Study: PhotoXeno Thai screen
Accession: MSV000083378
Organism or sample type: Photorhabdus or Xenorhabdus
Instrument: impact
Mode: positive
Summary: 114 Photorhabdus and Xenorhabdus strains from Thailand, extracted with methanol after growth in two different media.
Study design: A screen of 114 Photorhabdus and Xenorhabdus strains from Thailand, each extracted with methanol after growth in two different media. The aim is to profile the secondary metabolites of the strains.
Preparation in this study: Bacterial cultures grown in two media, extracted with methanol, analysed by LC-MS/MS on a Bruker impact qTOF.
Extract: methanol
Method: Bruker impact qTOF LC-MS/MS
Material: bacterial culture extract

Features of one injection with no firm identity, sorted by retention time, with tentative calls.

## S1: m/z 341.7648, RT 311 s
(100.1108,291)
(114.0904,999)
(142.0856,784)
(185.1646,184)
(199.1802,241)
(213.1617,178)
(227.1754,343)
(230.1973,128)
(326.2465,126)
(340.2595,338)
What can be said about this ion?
Low-mass fragments fit 100.1108 C6H14N+. No formula scored well. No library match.

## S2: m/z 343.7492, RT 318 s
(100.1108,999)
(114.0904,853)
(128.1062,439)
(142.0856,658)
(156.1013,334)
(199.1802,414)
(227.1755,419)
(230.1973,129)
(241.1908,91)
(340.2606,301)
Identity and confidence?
Low-mass fragments fit 100.1108 C6H14N+. No formula scored well. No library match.

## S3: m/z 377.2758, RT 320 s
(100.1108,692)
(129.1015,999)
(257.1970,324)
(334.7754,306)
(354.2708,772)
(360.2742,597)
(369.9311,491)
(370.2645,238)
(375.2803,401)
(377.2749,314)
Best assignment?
Low-mass fragments fit 100.1108 C6H14N+. No formula scored well. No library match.

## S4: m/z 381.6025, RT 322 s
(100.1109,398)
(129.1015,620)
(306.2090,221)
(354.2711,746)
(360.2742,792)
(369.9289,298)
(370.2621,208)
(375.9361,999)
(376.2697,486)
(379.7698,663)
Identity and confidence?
Low-mass fragments fit 100.1109 C6H14N+. No formula scored well. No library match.

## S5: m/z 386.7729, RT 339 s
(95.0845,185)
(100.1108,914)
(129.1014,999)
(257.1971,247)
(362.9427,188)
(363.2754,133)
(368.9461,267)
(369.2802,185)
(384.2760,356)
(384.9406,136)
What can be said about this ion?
Low-mass fragments fit 100.1108 C6H14N+. No formula scored well. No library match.

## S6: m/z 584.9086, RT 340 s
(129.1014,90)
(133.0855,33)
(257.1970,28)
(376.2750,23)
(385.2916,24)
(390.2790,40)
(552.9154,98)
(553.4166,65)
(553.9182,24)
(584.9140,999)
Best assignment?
No formula scored well. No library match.

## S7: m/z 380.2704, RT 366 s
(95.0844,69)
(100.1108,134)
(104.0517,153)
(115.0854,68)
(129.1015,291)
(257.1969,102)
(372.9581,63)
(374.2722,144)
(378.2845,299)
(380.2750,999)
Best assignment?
Low-mass fragments fit 115.0854 C5H11N2O+, 100.1108 C6H14N+. No formula scored well. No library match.

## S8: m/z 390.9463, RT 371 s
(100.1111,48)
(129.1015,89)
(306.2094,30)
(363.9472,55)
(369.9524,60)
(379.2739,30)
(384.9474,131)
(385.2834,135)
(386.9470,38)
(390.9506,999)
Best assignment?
Low-mass fragments fit 100.1111 C6H14N+. No formula scored well. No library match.

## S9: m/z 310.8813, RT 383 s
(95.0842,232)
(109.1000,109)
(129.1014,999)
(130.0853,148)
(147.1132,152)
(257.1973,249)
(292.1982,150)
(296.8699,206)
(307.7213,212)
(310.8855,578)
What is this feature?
No formula scored well. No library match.

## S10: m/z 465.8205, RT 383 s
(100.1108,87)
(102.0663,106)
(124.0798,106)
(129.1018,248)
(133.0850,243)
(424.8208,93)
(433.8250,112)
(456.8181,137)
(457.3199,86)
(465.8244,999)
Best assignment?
Low-mass fragments fit 100.1108 C6H14N+. No formula scored well. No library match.

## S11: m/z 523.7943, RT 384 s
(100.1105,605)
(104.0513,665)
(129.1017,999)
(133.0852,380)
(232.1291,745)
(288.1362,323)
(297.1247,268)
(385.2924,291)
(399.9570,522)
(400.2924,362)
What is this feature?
Low-mass fragments fit 100.1105 C6H14N+. No formula scored well. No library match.

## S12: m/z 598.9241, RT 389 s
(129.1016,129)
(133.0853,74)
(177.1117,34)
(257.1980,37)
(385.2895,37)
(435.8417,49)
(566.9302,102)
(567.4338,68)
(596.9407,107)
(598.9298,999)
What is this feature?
No formula scored well. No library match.

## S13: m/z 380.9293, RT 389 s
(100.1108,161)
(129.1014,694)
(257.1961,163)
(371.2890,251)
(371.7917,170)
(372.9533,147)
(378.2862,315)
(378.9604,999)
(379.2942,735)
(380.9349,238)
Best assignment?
Low-mass fragments fit 100.1108 C6H14N+. No formula scored well. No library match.

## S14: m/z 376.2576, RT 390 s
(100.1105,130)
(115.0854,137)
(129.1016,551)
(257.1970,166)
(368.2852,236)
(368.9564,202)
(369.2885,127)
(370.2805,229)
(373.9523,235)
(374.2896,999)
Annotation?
Low-mass fragments fit 115.0854 C5H11N2O+, 100.1105 C6H14N+. No formula scored well. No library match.

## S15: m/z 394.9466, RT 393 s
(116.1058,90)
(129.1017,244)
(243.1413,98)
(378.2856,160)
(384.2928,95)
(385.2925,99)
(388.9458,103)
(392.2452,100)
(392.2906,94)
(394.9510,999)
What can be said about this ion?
No formula scored well. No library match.
